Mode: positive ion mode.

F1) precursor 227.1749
227.175 : 78% (C12H23N2O2+ precursor)
209.165 : 32% (C12H21N2O+ (H2O lost))
181.951 : 5%
181.050 : 4%
167.070 : 5%
163.940 : 5%
155.070 : 3%
151.112 : 4%
123.080 : 5% (C8H11O+ (C4H12N2O lost))
109.101 : 5% (C8H13+ (C4H10N2O2 lost))
100.112 : 100% (C6H14N+ (C6H9NO2 lost))
96.081 : 3%
83.085 : 5% (C6H11+ (C6H12N2O2 lost))
55.055 : 3%
Call: C12H23N2O2+; most likely C12H22N2O2 as [M+H]+. No structure assigned. Retention 1.0 min.
Structure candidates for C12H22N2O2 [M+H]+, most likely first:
- 1,8-diazacyclotetradecane-2,7-dione, O=C1CCCCC(=O)NCCCCCCN1 0.39
- something else 0.61

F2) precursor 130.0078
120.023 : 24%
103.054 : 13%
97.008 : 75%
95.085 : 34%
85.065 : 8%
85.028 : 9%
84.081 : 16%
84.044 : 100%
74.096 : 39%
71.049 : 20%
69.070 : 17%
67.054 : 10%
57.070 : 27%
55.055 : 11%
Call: By mass alone: 85.028 C4H5O2+. Retention 1.0 min.

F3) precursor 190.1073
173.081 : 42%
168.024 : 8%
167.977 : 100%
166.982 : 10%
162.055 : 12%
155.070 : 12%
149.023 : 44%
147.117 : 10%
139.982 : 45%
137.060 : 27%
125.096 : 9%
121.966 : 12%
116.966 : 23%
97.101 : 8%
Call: C8H16NO4+; most likely C8H12O4 as [M+NH4]+. No structure assigned. Some main peaks are unassigned, so the spectrum may be mixed. Retention 1.0 min.

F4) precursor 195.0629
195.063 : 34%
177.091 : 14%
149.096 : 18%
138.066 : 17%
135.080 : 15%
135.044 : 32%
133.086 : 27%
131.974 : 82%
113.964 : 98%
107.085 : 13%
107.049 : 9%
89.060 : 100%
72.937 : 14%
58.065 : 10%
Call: Best ion formula, uncertain: C8H12NaO4+. A better scan would help confirm this. Retention 1.0 min.

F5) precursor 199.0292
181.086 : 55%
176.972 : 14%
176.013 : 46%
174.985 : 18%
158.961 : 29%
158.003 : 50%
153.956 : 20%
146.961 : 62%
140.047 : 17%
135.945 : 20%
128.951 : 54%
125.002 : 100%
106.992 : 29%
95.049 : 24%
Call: No confident match or formula. Retention 1.1 min.

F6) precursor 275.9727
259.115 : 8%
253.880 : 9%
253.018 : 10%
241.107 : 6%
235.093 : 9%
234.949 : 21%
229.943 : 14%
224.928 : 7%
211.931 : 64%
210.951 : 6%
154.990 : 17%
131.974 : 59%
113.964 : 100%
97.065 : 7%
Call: Likely inorganic or metal-containing ion. Retention 1.1 min.

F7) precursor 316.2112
316.211 : 100% (C16H30NO5+ precursor)
217.126 : 6%
216.123 : 91% (C10H18NO4+ (C6H12O lost))
176.091 : 25% (C7H14NO4+ (C9H16O lost))
159.065 : 17% (C7H11O4+ (C9H19NO lost))
150.063 : 7%
149.059 : 9% (C9H9O2+ (C7H21NO3 lost))
123.117 : 4% (C9H15+ (C7H15NO5 lost))
115.039 : 4% (C5H7O3+)
102.091 : 4% (C5H12NO+)
99.044 : 3%
87.044 : 4%
85.065 : 6% (C5H9O+)
84.081 : 4% (C5H10N+)
Call: [M+H]+ of C16H29NO5; best candidate, uncertain: COC(=O)CCC(=O)OCCN1C(C)(C)CC(O)CC1(C)C. Retention 1.0 min.
Structure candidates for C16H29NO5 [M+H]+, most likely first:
- COC(=O)CCC(=O)OCCN1C(C)(C)CC(O)CC1(C)C 0.65
- C=C(CC(=O)OC)OOCCN1C(C)(C)CC(O)CC1(C)C 0.06
- COC(=O)CCC(=O)OCCN1C(C)(C)CCC(O)C1(C)C 0.03
- something else 0.26

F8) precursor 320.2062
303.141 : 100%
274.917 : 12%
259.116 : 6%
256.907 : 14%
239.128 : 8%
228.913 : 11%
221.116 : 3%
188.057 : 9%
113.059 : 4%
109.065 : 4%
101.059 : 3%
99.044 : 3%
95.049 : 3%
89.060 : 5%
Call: Best ion formula, uncertain: C15H30NO6+. A better scan would help confirm this. Some main peaks are unassigned, so the spectrum may be mixed. Retention 1.0 min.

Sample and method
Source given for the study: built environment
MS platform: Q Exactive
Method: C18 positive ESI Q Exactive Plus
Setting: teaching building
Material: cloth surface swab
Surface location: elevatorFloor
Extract: 50% ethanol
Title: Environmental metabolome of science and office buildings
Tags: built environment
Repository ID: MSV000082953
